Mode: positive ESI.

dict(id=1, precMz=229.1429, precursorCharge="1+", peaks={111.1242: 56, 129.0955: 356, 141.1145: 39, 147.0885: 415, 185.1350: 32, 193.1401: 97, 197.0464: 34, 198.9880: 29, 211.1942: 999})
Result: Tentative composition C12H21O4+. A better scan would help confirm this. Some main peaks are unassigned, so the spectrum may be mixed. RT = 8.2 min

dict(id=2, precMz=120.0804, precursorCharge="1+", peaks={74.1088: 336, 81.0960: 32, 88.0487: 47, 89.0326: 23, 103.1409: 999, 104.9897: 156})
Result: Tentative composition C8H10N+. A better scan would help confirm this. Some main peaks are unassigned, so the spectrum may be mixed. RT = 8.2 min

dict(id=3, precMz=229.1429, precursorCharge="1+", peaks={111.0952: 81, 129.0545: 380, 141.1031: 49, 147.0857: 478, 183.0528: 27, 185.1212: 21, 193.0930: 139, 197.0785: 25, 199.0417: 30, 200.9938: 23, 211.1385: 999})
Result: Tentative composition C12H21O4+. A better scan would help confirm this. Some main peaks are unassigned, so the spectrum may be mixed. RT = 8.2 min

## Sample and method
Instrument: LTQ Orbitrap Velos (Thermo Scientific)
Run type: pooled QC
Title: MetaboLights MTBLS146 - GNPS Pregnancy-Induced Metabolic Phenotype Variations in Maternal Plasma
